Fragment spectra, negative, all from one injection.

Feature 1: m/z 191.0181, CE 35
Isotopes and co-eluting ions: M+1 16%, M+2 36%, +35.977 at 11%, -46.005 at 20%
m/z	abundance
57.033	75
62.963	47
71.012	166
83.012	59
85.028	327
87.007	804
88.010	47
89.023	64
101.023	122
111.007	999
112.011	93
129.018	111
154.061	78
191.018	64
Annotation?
Ion formula C6H7O7-; adduct and structure open. This scan alone may not settle the call. Much of the strong signal is not assigned to this ion. RT 7.2 min.

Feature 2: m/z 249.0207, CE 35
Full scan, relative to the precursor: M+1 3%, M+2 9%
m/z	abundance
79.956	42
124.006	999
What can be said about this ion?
Tentative composition C4H13N2O6S2-. Much of the strong signal is not assigned to this ion. RT 7.4 min.

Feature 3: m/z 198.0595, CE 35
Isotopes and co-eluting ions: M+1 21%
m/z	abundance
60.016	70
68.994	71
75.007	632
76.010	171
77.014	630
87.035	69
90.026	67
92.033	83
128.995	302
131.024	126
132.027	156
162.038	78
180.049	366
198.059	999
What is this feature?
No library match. Formula: undetermined. Mass differences fit H2O to 180.049, 2 H2O to 162.038. RT 7.3 min.

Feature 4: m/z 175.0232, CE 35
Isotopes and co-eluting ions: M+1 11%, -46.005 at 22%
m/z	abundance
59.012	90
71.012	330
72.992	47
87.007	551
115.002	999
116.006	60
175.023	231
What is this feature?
Tentative composition C6H7O6-. This spectrum alone may not be enough to confirm it. Much of the strong signal is not assigned to this ion. RT 7.4 min.

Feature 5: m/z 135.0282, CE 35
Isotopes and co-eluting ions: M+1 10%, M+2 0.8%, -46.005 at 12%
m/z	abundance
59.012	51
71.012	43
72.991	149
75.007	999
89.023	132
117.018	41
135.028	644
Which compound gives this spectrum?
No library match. Formula: undetermined. Mass differences fit CH2O2 to 89.023, C2H4O2 to 75.007. RT 6.7 min.

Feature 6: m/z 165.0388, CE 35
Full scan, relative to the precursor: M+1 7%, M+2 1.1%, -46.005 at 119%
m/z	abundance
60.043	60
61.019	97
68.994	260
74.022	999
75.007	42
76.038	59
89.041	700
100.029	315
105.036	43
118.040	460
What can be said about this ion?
Ion formula C5H9O6-; adduct and structure open. This scan alone may not settle the call. Much of the strong signal is not assigned to this ion. RT 7.2 min.

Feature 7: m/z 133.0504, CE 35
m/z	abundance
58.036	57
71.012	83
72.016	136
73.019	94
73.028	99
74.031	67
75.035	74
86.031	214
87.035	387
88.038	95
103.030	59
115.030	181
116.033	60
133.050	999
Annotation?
Ion formula C5H9O4-; adduct and structure open. This scan alone may not settle the call. The spectrum may be mixed. RT 7.3 min.

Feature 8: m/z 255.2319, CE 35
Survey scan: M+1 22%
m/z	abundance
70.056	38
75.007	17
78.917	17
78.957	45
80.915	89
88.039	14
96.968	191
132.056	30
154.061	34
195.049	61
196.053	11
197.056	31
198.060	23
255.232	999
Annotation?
Ion formula C16H31O2-; adduct and structure open. RT 7.0 min.

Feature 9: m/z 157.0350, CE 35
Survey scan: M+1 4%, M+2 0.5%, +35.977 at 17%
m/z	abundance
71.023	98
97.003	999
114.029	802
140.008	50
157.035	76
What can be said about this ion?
Tentative composition C4H5N4O3-. This spectrum alone may not be enough to confirm it. Much of the strong signal is not assigned to this ion. RT 6.8 min.

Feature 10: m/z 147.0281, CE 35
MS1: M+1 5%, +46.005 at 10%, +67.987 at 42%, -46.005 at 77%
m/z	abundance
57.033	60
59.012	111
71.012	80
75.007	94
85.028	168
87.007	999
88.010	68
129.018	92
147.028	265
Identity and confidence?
Ion formula C5H7O5-; adduct and structure open. Much of the strong signal is not assigned to this ion. RT 6.9 min.

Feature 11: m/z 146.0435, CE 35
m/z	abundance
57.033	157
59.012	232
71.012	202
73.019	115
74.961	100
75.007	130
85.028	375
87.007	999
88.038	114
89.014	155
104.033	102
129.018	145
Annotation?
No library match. Formula: undetermined. Mass differences fit NH3 to 129.018, C2H2O to 104.033, C2H5NO2 to 71.012. RT 7.2 min.

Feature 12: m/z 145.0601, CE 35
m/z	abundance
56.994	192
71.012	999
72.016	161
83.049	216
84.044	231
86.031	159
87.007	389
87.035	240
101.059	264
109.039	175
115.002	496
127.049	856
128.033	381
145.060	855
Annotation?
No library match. Formula: undetermined. Mass differences fit NH3 to 128.033, H2O to 127.049. The spectrum may be mixed. RT 7.2 min.

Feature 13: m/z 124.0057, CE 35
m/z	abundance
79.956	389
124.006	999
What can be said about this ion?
Reads as inorganic or metal-containing ion. (p = 0.80). RT 7.1 min.

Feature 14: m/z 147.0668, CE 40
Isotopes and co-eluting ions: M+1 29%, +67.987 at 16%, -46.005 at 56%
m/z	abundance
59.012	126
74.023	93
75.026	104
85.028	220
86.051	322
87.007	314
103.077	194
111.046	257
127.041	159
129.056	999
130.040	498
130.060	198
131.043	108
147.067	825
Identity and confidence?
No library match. Formula: undetermined. Mass differences fit NH3 to 130.040, H2O to 129.056, 2 H2O to 111.046, CO2 to 103.077. By mass alone: 130.040 C7H4N3-, 129.056 C6H9O3-, 103.077 C5H11O2-. RT 7.3 min.

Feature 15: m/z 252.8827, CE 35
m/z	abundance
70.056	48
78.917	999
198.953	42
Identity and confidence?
Reads as inorganic or metal-containing ion. (p = 0.80). RT 6.7 min.

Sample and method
Organism or sample type: Mus musculus
Instrument: Thermo Q Exactive Orbitrap
Health: normal pregnancy (euglycemic)
Genotype: wild type dam
Time: embryonic day 10
Material: maternal serum
Treatment: 13C-glucose infusion of dam for 3 hours
This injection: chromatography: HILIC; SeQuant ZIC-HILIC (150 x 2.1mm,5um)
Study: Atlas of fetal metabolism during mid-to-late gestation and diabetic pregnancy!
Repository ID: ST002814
